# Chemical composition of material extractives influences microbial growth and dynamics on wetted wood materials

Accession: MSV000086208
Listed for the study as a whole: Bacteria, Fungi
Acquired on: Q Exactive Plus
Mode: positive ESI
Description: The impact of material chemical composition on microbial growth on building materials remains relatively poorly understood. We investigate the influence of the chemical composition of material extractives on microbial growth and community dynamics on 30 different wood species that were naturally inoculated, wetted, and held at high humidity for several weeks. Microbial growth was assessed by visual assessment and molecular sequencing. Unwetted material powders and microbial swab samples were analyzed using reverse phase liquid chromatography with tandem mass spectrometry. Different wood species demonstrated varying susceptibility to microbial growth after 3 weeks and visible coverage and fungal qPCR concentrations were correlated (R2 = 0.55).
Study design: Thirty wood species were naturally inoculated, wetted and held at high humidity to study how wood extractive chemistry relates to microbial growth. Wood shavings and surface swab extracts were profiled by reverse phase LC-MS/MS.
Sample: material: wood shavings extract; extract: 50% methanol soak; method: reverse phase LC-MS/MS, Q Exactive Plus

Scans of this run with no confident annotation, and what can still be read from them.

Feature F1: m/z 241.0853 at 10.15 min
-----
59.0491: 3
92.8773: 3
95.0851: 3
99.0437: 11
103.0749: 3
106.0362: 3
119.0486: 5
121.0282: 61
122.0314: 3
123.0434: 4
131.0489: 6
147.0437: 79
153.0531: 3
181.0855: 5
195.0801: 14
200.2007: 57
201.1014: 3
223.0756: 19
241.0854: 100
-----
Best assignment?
[M+H]+ of C15H12O3; a weak lead is 4'-Hydroxyflavanone, O=C1CC(c2ccc(O)cc2)Oc2ccccc21 or something close to it. Likely class: Linear 1,3-diarylpropanoids.
Ranked candidates for C15H12O3 [M+H]+: 4'-Hydroxyflavanone, O=C1CC(c2ccc(O)cc2)Oc2ccccc21 (0.21); 2',4-Dihydroxychalcone, O=C(C=Cc1ccc(O)cc1)c1ccccc1O (0.07); 2-(3-hydroxyphenyl)-2,3-dihydro-4H-chromen-4-one, O=C1CC(c2cccc(O)c2)Oc2ccccc21 (0.06); 2,2'-Dihydroxychalcone, O=C(C=Cc1ccccc1O)c1ccccc1O (0.04); 3,2'-Dihydroxychalcone, O=C(C=Cc1cccc(O)c1)c1ccccc1O (0.03); other (0.59)
Fragment ions: m/z 99.0437 C5H7O2+; m/z 119.0486 C8H7O+; m/z 121.0282 C7H5O2+; m/z 123.0434 C7H7O2+; m/z 131.0489 C9H7O+; m/z 147.0437 C9H7O2+ loss of C6H6O; m/z 195.0801 C14H11O+ loss of CH2O2; m/z 223.0756 C15H11O2+ loss of H2O; m/z 241.0854 precursor

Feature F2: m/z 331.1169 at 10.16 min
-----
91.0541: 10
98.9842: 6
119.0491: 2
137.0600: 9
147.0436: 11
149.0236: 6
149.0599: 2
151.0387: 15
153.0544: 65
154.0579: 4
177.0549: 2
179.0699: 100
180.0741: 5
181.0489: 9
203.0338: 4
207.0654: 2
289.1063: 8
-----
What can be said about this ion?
C18H19O6+; most likely C18H18O6 as [M+H]+. No structure assigned.
Ranked candidates for C18H18O6 [M+H]+: COc1cc(C=O)ccc1OCCOc1ccc(C=O)cc1OC (0.06); Peniphenone C, CC(=O)c1cc(C)c(O)c(CC2=C(C)C(=O)C(=O)C(C)=C2O)c1O (0.05); other (0.89)
Fragment ions: m/z 91.0541 C7H7+; m/z 137.0600 C8H9O2+; m/z 147.0436 C9H7O2+; m/z 149.0236 C8H5O3+; m/z 151.0387 C8H7O3+; m/z 153.0544 C8H9O3+; m/z 179.0699 C10H11O3+; m/z 181.0489 C9H9O4+; m/z 289.1063 C16H17O5+ loss of C2H2O

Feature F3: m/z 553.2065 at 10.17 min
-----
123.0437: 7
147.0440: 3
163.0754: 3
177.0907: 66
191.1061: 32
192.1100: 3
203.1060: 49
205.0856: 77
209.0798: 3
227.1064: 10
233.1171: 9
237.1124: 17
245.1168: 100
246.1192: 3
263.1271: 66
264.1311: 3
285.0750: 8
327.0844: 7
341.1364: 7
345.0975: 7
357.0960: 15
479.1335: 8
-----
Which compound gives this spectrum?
Ranked ion formulas (unconfirmed): C30H33O10+ (98% of fragment height).

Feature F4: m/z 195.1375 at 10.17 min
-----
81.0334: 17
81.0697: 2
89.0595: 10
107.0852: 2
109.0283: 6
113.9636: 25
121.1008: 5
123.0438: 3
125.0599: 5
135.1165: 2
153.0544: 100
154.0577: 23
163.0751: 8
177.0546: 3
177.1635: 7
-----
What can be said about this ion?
C12H19O2+; most likely C12H18O2 as [M+H]+. No structure assigned. Much of the strong signal is not assigned to this ion.

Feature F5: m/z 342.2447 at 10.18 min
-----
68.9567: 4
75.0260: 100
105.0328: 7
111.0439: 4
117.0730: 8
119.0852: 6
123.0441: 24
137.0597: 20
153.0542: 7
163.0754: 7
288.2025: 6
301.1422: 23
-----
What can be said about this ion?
Ranked ion formulas (unconfirmed): C19H36NO2S+ (73% of fragment height).

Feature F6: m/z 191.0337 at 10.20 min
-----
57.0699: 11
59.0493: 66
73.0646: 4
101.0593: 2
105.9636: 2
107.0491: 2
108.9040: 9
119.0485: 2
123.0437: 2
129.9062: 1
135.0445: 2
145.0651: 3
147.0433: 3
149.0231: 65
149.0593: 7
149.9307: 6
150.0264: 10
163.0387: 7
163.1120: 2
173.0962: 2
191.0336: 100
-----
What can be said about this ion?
C10H7O4+; most likely C10H6O4 as [M+H]+. No structure assigned.

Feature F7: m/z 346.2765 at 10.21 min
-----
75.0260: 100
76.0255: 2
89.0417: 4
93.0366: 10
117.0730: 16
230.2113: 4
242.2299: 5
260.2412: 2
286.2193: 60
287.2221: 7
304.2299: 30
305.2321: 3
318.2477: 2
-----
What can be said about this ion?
Ranked ion formulas (unconfirmed): C19H40NO2S+ (83% of fragment height). Neutral losses: C3H6 to 304.2299.

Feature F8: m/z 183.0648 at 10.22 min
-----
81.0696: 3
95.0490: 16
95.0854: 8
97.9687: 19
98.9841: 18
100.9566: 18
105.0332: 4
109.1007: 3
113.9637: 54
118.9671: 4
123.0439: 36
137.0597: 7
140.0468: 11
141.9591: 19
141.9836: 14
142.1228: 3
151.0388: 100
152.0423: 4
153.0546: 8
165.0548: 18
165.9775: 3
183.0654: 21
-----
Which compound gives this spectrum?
C9H11O4+; most likely C9H10O4 as [M+H]+. No structure assigned.
Fragment ions: m/z 95.0490 C6H7O+ loss of C3H4O3; m/z 95.0854 C7H11+ loss of C2O4; m/z 123.0439 C7H7O2+ loss of C2H4O2; m/z 137.0597 C8H9O2+ loss of CH2O2; m/z 151.0388 C8H7O3+ loss of CH4O; m/z 153.0546 C8H9O3+ loss of CH2O; m/z 165.0548 C9H9O3+ loss of H2O; m/z 183.0654 precursor

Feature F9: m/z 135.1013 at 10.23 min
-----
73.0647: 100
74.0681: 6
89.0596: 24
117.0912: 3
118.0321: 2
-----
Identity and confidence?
[M+H]+ of C6H14O3, probably 2-(2-Ethoxyethoxy)ethanol, CCOCCOCCO.
Ranked candidates for C6H14O3 [M+H]+: 2-(2-Ethoxyethoxy)ethanol, CCOCCOCCO (0.80); other (0.20)
Fragment ions: m/z 73.0647 C4H9O+ (*CCOCC); m/z 89.0596 C4H9O2+ loss of C2H6O

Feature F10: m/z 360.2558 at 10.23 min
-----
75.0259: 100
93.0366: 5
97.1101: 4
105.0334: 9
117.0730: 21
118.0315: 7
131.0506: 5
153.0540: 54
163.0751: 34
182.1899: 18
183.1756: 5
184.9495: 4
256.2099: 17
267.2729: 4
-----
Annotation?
Best ion formula, uncertain: C19H38NO3S+. This scan alone may not settle the call.
Fragment ions: m/z 75.0259 C3H7S+; m/z 93.0366 C3H9OS+; m/z 105.0334 C7H5O+; m/z 117.0730 C6H13S+; m/z 118.0315 C4H8NOS+; m/z 153.0540 C8H9O3+; m/z 163.0751 C10H11O2+; m/z 182.1899 C12H24N+; m/z 183.1756 C12H23O+; m/z 256.2099 C15H30NS+

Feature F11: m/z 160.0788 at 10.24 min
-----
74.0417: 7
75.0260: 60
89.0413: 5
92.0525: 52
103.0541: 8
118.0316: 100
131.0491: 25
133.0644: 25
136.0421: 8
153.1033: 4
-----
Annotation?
Best ion formula, uncertain: C7H14NOS+.
Fragment ions: m/z 75.0260 C3H7S+ loss of C4H7NO; m/z 89.0413 C4H9S+ loss of C3H5NO; m/z 92.0525 C3H10NS+ loss of C4H4O; m/z 118.0316 C4H8NOS+ loss of C3H6

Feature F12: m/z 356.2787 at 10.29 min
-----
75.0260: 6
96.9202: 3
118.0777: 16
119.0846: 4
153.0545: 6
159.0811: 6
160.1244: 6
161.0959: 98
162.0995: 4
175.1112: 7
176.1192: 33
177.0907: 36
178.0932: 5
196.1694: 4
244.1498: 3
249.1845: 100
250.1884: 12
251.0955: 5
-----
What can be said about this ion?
Best ion formula, uncertain: C20H38NO4+.
Fragment ions: m/z 153.0545 C8H9O3+; m/z 159.0811 C11H11O+; m/z 161.0959 C11H13O+; m/z 175.1112 C12H15O+; m/z 177.0907 C11H13O2+; m/z 196.1694 C12H22NO+

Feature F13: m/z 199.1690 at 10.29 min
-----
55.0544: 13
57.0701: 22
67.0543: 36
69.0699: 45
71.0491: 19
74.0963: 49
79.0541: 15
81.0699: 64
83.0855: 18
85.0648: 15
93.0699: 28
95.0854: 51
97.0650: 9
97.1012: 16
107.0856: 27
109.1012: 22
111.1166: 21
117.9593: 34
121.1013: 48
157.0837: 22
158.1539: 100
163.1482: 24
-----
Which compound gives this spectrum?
C12H23O2+; most likely C12H22O2 as [M+H]+. No structure assigned.
Fragment ions: m/z 55.0544 C4H7+; m/z 57.0701 C4H9+; m/z 67.0543 C5H7+; m/z 69.0699 C5H9+; m/z 71.0491 C4H7O+; m/z 79.0541 C6H7+; m/z 81.0699 C6H9+; m/z 83.0855 C6H11+; m/z 85.0648 C5H9O+; m/z 93.0699 C7H9+; m/z 95.0854 C7H11+; m/z 97.0650 C6H9O+; m/z 97.1012 C7H13+; m/z 107.0856 C8H11+ loss of C4H12O2; m/z 109.1012 C8H13+ loss of C4H10O2; m/z 111.1166 C8H15+ loss of C4H8O2; m/z 121.1013 C9H13+ loss of C3H10O2; m/z 163.1482 C12H19+ loss of 2 H2O

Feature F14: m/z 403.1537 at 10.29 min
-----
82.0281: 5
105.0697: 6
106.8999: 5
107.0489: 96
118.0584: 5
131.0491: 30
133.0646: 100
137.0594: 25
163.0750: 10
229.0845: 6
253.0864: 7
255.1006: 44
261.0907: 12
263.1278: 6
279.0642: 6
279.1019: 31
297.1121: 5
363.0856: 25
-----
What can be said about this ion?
Ranked ion formulas (unconfirmed): C25H23O5+ (84% of fragment height). By mass alone: 105.0697 C8H9+.

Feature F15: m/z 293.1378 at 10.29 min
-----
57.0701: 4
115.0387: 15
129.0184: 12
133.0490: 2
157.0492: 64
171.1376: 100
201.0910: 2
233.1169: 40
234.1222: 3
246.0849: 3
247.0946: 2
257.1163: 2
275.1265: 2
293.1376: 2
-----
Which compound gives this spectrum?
Best ion formula, uncertain: C16H21O5+.
Fragment ions: m/z 115.0387 C5H7O3+; m/z 129.0184 C5H5O4+; m/z 157.0492 C7H9O4+; m/z 233.1169 C14H17O3+ loss of C2H4O2; m/z 293.1376 precursor

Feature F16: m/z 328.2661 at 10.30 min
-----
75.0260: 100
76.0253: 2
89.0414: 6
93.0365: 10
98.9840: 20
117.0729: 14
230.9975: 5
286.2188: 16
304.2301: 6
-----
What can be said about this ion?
Ranked ion formulas (unconfirmed): C19H38NOS+ (60% of fragment height). Neutral losses: C3H6 to 286.2188.

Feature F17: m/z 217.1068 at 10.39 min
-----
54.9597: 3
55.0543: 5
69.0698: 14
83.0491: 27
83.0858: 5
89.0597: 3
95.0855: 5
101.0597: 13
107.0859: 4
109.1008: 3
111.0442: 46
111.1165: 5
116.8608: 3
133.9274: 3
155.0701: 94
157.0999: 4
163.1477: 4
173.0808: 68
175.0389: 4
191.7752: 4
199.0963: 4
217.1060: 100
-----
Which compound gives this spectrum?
[M+H]+ of C10H16O5; best candidate, uncertain: Lactone G (AA-DEG), O=C1CCCCC(=O)OCCOCCO1.
Ranked candidates: Lactone G (AA-DEG), O=C1CCCCC(=O)OCCOCCO1 as [M+H]+ (0.66); bis(2-hydroxyethyl) hexanedioate, O=C(CCCCC(=O)OCCO)OCCO as [M+H-H2O]+ (0.07); 6-[2-(2-hydroxyethoxy)ethoxy]-6-oxohexanoic acid, O=C(O)CCCCC(=O)OCCOCCO as [M+H-H2O]+ (0.06); other (0.21)
Fragment ions: m/z 55.0543 C4H7+; m/z 69.0698 C5H9+; m/z 83.0491 C5H7O+; m/z 83.0858 C6H11+; m/z 95.0855 C7H11+; m/z 101.0597 C5H9O2+; m/z 111.0442 C6H7O2+; m/z 111.1165 C8H15+; m/z 155.0701 C8H11O3+ loss of C2H6O2; m/z 173.0808 C8H13O4+ loss of C2H4O; m/z 199.0963 C10H15O4+ loss of H2O; m/z 217.1060 precursor

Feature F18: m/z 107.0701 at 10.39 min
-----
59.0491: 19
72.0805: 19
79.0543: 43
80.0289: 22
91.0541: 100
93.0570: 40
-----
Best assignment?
Best ion formula, uncertain: C4H11O3+. This scan alone may not settle the call.

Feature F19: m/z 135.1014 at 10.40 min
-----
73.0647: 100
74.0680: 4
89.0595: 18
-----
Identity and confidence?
[M+H]+ of C6H14O3, probably 2-(2-Ethoxyethoxy)ethanol, CCOCCOCCO.
Ranked candidates for C6H14O3 [M+H]+: 2-(2-Ethoxyethoxy)ethanol, CCOCCOCCO (0.80); other (0.20)
Fragment ions: m/z 73.0647 C4H9O+ (*CCOCC); m/z 89.0595 C4H9O2+ loss of C2H6O

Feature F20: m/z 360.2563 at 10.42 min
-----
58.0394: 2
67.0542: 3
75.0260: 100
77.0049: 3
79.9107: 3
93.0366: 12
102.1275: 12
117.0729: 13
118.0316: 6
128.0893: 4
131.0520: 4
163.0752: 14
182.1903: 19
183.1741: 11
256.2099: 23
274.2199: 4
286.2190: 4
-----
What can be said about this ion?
Ranked ion formulas (unconfirmed): C19H38NO3S+ (90% of fragment height). If right, neutral C19H37NO3S, [M+H]+. Under C19H38NO3S+: main product ions: 286.2190 C16H32NOS+, 256.2099 C15H30NS+, 183.1741 C12H23O+, 182.1903 C12H24N+, 163.0752 C10H11O2+, 131.0520 C6H11OS+, 118.0316 C4H8NOS+, 117.0729 C6H13S+, 102.1275 C6H16N+, 93.0366 C3H9OS+, 75.0260 C3H7S+.

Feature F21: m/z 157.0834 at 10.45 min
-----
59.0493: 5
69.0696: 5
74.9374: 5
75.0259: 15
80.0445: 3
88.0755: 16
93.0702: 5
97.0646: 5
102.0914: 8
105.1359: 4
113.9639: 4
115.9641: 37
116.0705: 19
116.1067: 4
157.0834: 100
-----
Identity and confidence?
By mass alone: 116.0705 C5H10NO2+, 88.0755 C4H10NO+, 59.0493 C3H7O+.

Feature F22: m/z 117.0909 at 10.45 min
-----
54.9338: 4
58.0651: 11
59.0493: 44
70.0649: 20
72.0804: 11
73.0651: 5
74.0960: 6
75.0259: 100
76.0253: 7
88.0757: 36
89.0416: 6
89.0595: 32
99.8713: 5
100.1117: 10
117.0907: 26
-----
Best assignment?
Neutral losses: C2H4 to 89.0595. By mass alone: 89.0595 C4H9O2+, 88.0757 C4H10NO+, 72.0804 C4H10N+, 70.0649 C4H8N+, 59.0493 C3H7O+, 58.0651 C3H8N+. Often a marker: 89.0595 (polyethylene glycol unit), 70.0649 (proline immonium); isomers are possible.
